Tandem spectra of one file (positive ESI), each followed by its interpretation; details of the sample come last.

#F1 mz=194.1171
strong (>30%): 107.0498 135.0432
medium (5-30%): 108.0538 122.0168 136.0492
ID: Neutral losses: C3H9N to 135.0432. It comes off at 4.3 min.

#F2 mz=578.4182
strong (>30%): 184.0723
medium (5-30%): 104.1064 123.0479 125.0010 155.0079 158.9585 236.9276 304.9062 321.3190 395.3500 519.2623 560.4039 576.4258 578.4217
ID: Composition C30H61NO7P+; not identified further. This scan alone may not settle the call. It comes off at 7.8 min.

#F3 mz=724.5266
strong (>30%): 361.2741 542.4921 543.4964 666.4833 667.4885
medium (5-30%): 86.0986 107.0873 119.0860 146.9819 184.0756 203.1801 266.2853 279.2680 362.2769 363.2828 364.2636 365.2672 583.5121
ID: Composition C41H75NO7P+; not identified further. It comes off at 8.4 min.

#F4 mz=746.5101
strong (>30%): 200.9522 361.2753 [C23H37O3+] 703.4643 746.5128 [C41H74NNaO7P+ precursor]
medium (5-30%): 120.9678 133.1010 [C10H13+] 135.1178 [C10H15+] 164.0087 [C2H8NNaO4P+] 184.0728 [C9H12O4+•] 385.2737 387.2888 [C23H40NaO3+] 390.2766 463.2192 602.5276 605.4931 606.4886 609.5241 [C39H70NaO3+ (C2H4NO4P lost)] 704.4693
ID: Ion formula probably C41H74NNaO7P+. It comes off at 8.8 min.

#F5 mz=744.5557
strong (>30%): 184.0744 [C5H15NO4P+] 200.9520
medium (5-30%): 120.9662 164.0091 226.9526 336.9268 703.4760 705.4821 744.5474
weak (<5%): 123.0415 146.0012 [C4H5NO3P+] 158.9647 195.1016 216.9229 472.9007 585.5195 601.5243 704.4720
ID: Ion formula probably C41H79NO8P+. It comes off at 9.4 min.

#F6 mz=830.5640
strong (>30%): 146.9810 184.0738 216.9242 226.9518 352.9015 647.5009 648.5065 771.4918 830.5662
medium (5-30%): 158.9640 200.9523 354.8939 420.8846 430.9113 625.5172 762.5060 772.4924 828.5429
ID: Composition C46H82NNaO8P+; not identified further. This scan alone may not settle the call. It comes off at 10.0 min.

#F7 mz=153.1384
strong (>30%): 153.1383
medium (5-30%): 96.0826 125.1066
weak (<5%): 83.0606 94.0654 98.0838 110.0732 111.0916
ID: Composition C9H17N2+; not identified further. It comes off at 12.1 min.

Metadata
Sample origin: Mus musculus
MS platform: maXis
Preparation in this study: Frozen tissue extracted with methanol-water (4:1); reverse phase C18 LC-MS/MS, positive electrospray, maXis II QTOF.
Sample metadata: material: colon; latitude and longitude as deposited: 32.88 N, 117.23 W; treatment: gavage of labeled Leu-CA; method: C18 reverse phase, ESI positive, maXis II; extract: methanol-water (4:1); sex: male; medium: protein restricted
Data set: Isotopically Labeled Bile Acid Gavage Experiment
Tags: bile acids, stable isotope labeling
